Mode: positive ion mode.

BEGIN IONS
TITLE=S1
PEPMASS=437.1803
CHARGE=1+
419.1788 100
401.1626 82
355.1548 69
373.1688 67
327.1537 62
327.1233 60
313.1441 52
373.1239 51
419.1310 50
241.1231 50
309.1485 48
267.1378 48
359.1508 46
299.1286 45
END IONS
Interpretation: Ion C22H29O9+, likely [M+H]+ of C22H28O9; structure open. Retention time: 306 s.
Peak formulas, by exact mass: 355.1548 C21H23O5+; 327.1233 C19H19O5+; 313.1441 C19H21O4+; 309.1485 C20H21O3+; 299.1286 C18H19O4+; 267.1378 C18H19O2+; 241.1231 C16H17O2+

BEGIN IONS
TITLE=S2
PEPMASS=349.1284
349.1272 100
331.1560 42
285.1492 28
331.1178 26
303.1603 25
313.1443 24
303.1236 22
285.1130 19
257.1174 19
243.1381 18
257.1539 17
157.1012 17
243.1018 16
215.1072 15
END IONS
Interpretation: Ion C18H21O7+, likely [M+H]+ of C18H20O7; structure open. Retention time: 306 s.
Peak formulas, by exact mass: 349.1272 C18H21O7+ precursor; 331.1178 C18H19O6+; 303.1236 C17H19O5+; 285.1130 C17H17O4+; 257.1174 C16H17O3+; 243.1381 C16H19O2+; 243.1018 C15H15O3+; 215.1072 C14H15O2+; 157.1012 C12H13+

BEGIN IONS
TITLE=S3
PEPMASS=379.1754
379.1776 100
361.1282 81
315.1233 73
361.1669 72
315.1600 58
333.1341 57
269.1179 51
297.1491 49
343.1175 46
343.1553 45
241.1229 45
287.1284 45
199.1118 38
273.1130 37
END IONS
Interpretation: Ion C20H27O7+, likely [M+H]+ of C20H26O7; structure open. Retention time: 308 s.
Peak formulas, by exact mass: 379.1776 C20H27O7+ precursor; 343.1553 C20H23O5+; 333.1341 C18H21O6+; 315.1600 C19H23O4+; 315.1233 C18H19O5+; 297.1491 C19H21O3+; 287.1284 C17H19O4+; 273.1130 C16H17O4+; 269.1179 C17H17O3+; 241.1229 C16H17O2+; 199.1118 C14H15O+

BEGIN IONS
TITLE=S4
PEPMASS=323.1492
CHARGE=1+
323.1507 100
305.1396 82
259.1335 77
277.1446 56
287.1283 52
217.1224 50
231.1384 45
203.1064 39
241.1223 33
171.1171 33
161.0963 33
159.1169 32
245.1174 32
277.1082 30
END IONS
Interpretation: Ion C17H23O6+, likely [M+H]+ of C17H22O6; structure open. Retention time: 310 s.
Peak formulas, by exact mass: 323.1507 C17H23O6+ precursor; 287.1283 C17H19O4+; 277.1446 C16H21O4+; 277.1082 C15H17O5+; 259.1335 C16H19O3+; 245.1174 C15H17O3+; 241.1223 C16H17O2+; 231.1384 C15H19O2+; 217.1224 C14H17O2+; 203.1064 C13H15O2+; 171.1171 C13H15+; 161.0963 C11H13O+; 159.1169 C12H15+

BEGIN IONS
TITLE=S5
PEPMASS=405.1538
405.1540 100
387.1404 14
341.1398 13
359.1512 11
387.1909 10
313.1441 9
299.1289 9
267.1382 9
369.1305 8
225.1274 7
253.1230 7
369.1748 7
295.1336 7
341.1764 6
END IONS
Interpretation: Probably not a sample metabolite as such: calcium adduct ion, CaC15H29N2O8+. Retention time: 311 s.

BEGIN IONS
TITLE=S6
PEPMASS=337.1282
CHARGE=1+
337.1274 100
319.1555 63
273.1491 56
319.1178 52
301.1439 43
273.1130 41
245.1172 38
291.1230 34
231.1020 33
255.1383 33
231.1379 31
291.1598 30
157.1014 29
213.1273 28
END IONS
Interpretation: Composition C17H21O7+; not identified further. Retention time: 313 s.
Peak formulas, by exact mass: 337.1274 C17H21O7+ precursor; 319.1178 C17H19O6+; 291.1230 C16H19O5+; 273.1130 C16H17O4+; 245.1172 C15H17O3+; 231.1379 C15H19O2+; 231.1020 C14H15O3+; 213.1273 C15H17O+; 157.1014 C12H13+

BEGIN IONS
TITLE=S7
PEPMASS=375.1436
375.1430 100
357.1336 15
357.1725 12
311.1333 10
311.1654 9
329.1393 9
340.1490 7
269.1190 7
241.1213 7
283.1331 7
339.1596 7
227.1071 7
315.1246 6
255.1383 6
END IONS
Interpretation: Ion C20H23O7+, likely [M+H]+ of C20H22O7; structure open. A better scan would help confirm this. Retention time: 316 s.
Peak formulas, by exact mass: 375.1430 C20H23O7+ precursor; 357.1336 C20H21O6+; 329.1393 C19H21O5+; 283.1331 C18H19O3+; 255.1383 C17H19O2+; 227.1071 C15H15O2+

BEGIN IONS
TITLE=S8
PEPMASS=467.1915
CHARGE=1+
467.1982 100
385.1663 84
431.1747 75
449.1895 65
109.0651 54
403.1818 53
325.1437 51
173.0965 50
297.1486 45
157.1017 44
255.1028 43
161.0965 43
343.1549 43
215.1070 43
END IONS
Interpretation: Ion formula probably C23H31O10+. Retention time: 319 s.
Peak formulas, by exact mass: 343.1549 C20H23O5+; 325.1437 C20H21O4+; 297.1486 C19H21O3+; 215.1070 C14H15O2+; 173.0965 C12H13O+; 161.0965 C11H13O+; 157.1017 C12H13+; 109.0651 C7H9O+

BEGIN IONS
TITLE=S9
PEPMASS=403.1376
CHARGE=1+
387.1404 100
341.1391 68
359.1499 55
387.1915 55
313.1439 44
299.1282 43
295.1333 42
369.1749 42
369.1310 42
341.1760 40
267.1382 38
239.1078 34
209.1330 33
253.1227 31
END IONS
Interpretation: No confident formula. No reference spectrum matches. Retention time: 320 s.

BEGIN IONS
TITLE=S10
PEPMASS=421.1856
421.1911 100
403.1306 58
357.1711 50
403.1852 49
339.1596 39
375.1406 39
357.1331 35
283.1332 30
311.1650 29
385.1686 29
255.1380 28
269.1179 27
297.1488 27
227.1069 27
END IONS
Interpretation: Ion C22H29O8+, likely [M+H]+ of C22H28O8; structure open. Retention time: 322 s.
Peak formulas, by exact mass: 357.1711 C21H25O5+; 357.1331 C20H21O6+; 339.1596 C21H23O4+; 311.1650 C20H23O3+; 297.1488 C19H21O3+; 283.1332 C18H19O3+; 269.1179 C17H17O3+; 255.1380 C17H19O2+; 227.1069 C15H15O2+

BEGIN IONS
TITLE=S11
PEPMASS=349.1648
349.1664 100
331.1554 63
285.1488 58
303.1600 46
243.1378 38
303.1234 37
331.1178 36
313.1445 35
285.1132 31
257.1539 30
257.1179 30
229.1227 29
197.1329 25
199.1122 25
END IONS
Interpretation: Ion C19H25O6+, likely [M+H]+ of C19H24O6; structure open. Retention time: 322 s.
Peak formulas, by exact mass: 349.1664 C19H25O6+ precursor; 313.1445 C19H21O4+; 303.1600 C18H23O4+; 303.1234 C17H19O5+; 285.1488 C18H21O3+; 285.1132 C17H17O4+; 257.1539 C17H21O2+; 257.1179 C16H17O3+; 243.1378 C16H19O2+; 229.1227 C15H17O2+; 199.1122 C14H15O+; 197.1329 C15H17+

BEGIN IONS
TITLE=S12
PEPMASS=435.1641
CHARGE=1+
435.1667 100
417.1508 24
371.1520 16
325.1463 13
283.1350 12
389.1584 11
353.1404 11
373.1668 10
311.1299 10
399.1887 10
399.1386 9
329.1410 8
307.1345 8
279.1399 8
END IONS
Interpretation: Composition C22H27O9+; not identified further. A better scan would help confirm this. Retention time: 322 s.

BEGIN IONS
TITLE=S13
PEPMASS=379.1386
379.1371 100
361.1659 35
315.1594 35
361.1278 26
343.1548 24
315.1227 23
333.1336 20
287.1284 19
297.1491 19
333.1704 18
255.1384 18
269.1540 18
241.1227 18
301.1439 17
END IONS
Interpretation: Composition C19H23O8+; not identified further. Retention time: 323 s.
Peak formulas, by exact mass: 379.1371 C19H23O8+ precursor; 361.1278 C19H21O7+; 333.1336 C18H21O6+; 315.1227 C18H19O5+; 301.1439 C18H21O4+; 287.1284 C17H19O4+; 255.1384 C17H19O2+; 241.1227 C16H17O2+

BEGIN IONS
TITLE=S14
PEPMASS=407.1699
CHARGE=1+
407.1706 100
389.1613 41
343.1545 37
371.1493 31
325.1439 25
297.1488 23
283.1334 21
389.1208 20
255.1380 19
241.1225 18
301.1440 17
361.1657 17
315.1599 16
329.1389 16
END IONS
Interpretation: Ion C21H27O8+, likely [M+H]+ of C21H26O8; structure open. Retention time: 323 s.
Peak formulas, by exact mass: 407.1706 C21H27O8+ precursor; 371.1493 C21H23O6+; 361.1657 C20H25O6+; 343.1545 C20H23O5+; 329.1389 C19H21O5+; 325.1439 C20H21O4+; 315.1599 C19H23O4+; 301.1440 C18H21O4+; 297.1488 C19H21O3+; 283.1334 C18H19O3+; 255.1380 C17H19O2+; 241.1225 C16H17O2+

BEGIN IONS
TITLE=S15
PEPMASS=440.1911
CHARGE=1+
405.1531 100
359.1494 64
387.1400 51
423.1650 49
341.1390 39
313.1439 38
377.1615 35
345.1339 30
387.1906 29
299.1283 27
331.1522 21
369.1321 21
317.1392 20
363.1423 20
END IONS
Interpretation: Ion C21H30NO9+, likely [M+NH4]+ of C21H26O9; structure open. Retention time: 324 s.
Peak formulas, by exact mass: 423.1650 C21H27O9+; 359.1494 C20H23O6+; 345.1339 C19H21O6+; 341.1390 C20H21O5+; 317.1392 C18H21O5+; 313.1439 C19H21O4+; 299.1283 C18H19O4+

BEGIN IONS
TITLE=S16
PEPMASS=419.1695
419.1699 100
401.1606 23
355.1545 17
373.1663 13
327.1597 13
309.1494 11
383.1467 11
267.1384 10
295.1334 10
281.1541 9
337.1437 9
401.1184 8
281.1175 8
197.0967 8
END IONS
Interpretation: Composition C22H27O8+; not identified further. A better scan would help confirm this. Retention time: 326 s.
Peak formulas, by exact mass: 419.1699 C22H27O8+ precursor; 401.1606 C22H25O7+; 355.1545 C21H23O5+; 337.1437 C21H21O4+; 327.1597 C20H23O4+; 309.1494 C20H21O3+; 295.1334 C19H19O3+; 281.1541 C19H21O2+; 281.1175 C18H17O3+; 267.1384 C18H19O2+; 197.0967 C14H13O+

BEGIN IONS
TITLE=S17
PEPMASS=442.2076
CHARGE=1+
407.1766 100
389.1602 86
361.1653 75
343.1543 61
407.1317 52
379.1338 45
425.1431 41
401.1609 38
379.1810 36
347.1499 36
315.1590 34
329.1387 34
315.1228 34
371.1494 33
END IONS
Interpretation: Ion C21H32NO9+, likely [M+NH4]+ of C21H28O9; structure open. Retention time: 332 s.
Peak formulas, by exact mass: 389.1602 C21H25O7+; 371.1494 C21H23O6+; 361.1653 C20H25O6+; 347.1499 C19H23O6+; 343.1543 C20H23O5+; 329.1387 C19H21O5+; 315.1590 C19H23O4+; 315.1228 C18H19O5+

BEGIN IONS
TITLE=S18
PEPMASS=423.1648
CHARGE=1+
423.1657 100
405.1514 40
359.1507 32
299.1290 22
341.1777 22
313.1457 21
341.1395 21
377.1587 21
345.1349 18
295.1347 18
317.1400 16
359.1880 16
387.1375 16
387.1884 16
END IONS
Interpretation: Ion C21H27O9+, likely [M+H]+ of C21H26O9; structure open. Likely class: Prenol lipids. Retention time: 338 s.
Peak formulas, by exact mass: 423.1657 C21H27O9+ precursor; 377.1587 C20H25O7+; 341.1395 C20H21O5+; 299.1290 C18H19O4+

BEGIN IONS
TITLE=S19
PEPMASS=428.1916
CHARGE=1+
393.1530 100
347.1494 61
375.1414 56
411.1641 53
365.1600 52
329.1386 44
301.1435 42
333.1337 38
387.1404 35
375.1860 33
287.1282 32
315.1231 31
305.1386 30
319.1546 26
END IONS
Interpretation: Ion C20H30NO9+, likely [M+NH4]+ of C20H26O9; structure open. Retention time: 341 s.
Peak formulas, by exact mass: 411.1641 C20H27O9+; 365.1600 C19H25O7+; 347.1494 C19H23O6+; 333.1337 C18H21O6+; 329.1386 C19H21O5+; 319.1546 C18H23O5+; 315.1231 C18H19O5+; 305.1386 C17H21O5+; 301.1435 C18H21O4+; 287.1282 C17H19O4+

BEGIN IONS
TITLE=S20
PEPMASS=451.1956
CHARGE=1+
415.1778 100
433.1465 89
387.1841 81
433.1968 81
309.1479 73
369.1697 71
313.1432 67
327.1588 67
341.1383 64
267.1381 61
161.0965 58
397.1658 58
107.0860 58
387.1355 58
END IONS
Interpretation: Ion C23H31O9+, likely [M+H]+ of C23H30O9; structure open. A better scan would help confirm this. Retention time: 347 s.
Peak formulas, by exact mass: 397.1658 C23H25O6+; 369.1697 C22H25O5+; 341.1383 C20H21O5+; 327.1588 C20H23O4+; 313.1432 C19H21O4+; 309.1479 C20H21O3+; 267.1381 C18H19O2+; 161.0965 C11H13O+; 107.0860 C8H11+

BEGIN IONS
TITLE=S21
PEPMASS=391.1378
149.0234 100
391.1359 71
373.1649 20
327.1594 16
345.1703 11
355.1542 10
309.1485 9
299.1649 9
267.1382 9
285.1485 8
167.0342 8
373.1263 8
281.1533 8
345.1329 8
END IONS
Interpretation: Formula candidates: C20H23O8+ (score 0.68, explains 79%). Top candidate: [M+H]+ of C20H22O8. If C20H23O8+: assigned ions: 345.1329 C19H21O6+, 285.1485 C18H21O3+, 267.1382 C18H19O2+, 167.0342 C8H7O4+, 149.0234 C8H5O3+. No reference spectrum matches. Retention time: 348 s.

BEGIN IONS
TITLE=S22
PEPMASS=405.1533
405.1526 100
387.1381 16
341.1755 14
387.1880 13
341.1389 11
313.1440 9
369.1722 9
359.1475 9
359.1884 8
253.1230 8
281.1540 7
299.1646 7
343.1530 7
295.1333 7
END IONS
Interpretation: Probably not a sample metabolite as such: calcium adduct ion, CaC15H29N2O8+. Retention time: 352 s.

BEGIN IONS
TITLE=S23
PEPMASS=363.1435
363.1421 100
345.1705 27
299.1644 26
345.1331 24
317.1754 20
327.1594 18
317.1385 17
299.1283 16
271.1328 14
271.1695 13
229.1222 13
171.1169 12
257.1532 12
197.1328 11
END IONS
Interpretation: Ion C19H23O7+, likely [M+H]+ of C19H22O7; structure open. Retention time: 355 s.
Peak formulas, by exact mass: 363.1421 C19H23O7+ precursor; 345.1331 C19H21O6+; 317.1385 C18H21O5+; 299.1283 C18H19O4+; 271.1328 C17H19O3+; 257.1532 C17H21O2+; 229.1222 C15H17O2+; 197.1328 C15H17+; 171.1169 C13H15+

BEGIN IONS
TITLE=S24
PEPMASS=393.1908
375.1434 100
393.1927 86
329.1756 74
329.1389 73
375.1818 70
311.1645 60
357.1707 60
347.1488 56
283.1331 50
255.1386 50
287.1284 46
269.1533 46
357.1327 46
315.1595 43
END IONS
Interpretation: Ion C21H29O7+, likely [M+H]+ of C21H28O7; structure open. Retention time: 366 s.
Peak formulas, by exact mass: 393.1927 C21H29O7+ precursor; 357.1707 C21H25O5+; 347.1488 C19H23O6+; 329.1756 C20H25O4+; 329.1389 C19H21O5+; 315.1595 C19H23O4+; 311.1645 C20H23O3+; 287.1284 C17H19O4+; 283.1331 C18H19O3+; 269.1533 C18H21O2+; 255.1386 C17H19O2+

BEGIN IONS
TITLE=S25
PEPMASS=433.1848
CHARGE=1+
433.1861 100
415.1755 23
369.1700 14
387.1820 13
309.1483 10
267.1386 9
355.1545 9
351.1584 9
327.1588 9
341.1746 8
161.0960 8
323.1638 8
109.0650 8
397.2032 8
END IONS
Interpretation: Ion formula probably C23H29O8+. Retention time: 369 s.
Peak formulas, by exact mass: 433.1861 C23H29O8+ precursor; 415.1755 C23H27O7+; 369.1700 C22H25O5+; 355.1545 C21H23O5+; 351.1584 C22H23O4+; 341.1746 C21H25O4+; 327.1588 C20H23O4+; 323.1638 C21H23O3+; 309.1483 C20H21O3+; 267.1386 C18H19O2+; 161.0960 C11H13O+; 109.0650 C7H9O+

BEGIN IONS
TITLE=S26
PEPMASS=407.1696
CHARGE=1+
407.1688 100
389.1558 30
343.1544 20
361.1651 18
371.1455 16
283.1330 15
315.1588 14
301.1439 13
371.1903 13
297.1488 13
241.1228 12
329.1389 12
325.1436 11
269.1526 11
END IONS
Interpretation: Ion C21H27O8+, likely [M+H]+ of C21H26O8; structure open. Retention time: 371 s.
Peak formulas, by exact mass: 407.1688 C21H27O8+ precursor; 361.1651 C20H25O6+; 343.1544 C20H23O5+; 329.1389 C19H21O5+; 325.1436 C20H21O4+; 315.1588 C19H23O4+; 301.1439 C18H21O4+; 297.1488 C19H21O3+; 283.1330 C18H19O3+; 241.1228 C16H17O2+

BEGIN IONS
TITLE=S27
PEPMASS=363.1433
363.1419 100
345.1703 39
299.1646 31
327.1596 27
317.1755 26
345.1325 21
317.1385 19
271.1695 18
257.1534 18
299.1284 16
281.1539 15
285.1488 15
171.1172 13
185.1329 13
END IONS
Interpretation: Mass differences fit H2O to 345.1325, CH2O2 to 317.1385, CH2O2 + H2O to 299.1284. Small ions: 171.1172 C13H15+. No confident formula. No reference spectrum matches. Retention time: 375 s.

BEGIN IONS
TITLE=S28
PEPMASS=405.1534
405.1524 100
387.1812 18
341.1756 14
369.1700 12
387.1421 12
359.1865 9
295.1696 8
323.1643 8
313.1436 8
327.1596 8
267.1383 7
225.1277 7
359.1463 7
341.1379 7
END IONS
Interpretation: Composition C21H25O8+; not identified further. A better scan would help confirm this. Retention time: 377 s.
Peak formulas, by exact mass: 405.1524 C21H25O8+ precursor; 341.1379 C20H21O5+; 327.1596 C20H23O4+; 313.1436 C19H21O4+; 267.1383 C18H19O2+; 225.1277 C16H17O+

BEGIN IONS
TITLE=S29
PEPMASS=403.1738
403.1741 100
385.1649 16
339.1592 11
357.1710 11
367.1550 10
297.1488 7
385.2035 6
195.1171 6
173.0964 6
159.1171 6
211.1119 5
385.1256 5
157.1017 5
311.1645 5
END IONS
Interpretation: Ion formula probably C22H27O7+. A better scan would help confirm this. Retention time: 377 s.
Peak formulas, by exact mass: 403.1741 C22H27O7+ precursor; 385.1649 C22H25O6+; 367.1550 C22H23O5+; 357.1710 C21H25O5+; 339.1592 C21H23O4+; 311.1645 C20H23O3+; 297.1488 C19H21O3+; 211.1119 C15H15O+; 195.1171 C15H15+; 173.0964 C12H13O+; 159.1171 C12H15+; 157.1017 C12H13+

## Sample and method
Source given for the study: environmental samples
MS platform: Q Exactive
Preparation in this study: Seawater acidified, solid phase extraction on PPL cartridges, eluted with 100% methanol; reverse phase C18 LC-MS on Q Exactive, positive electrospray.
Run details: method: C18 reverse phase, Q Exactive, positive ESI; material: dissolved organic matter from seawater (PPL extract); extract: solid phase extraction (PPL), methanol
Project: Lab ETNP 2017 and 2018
Accession: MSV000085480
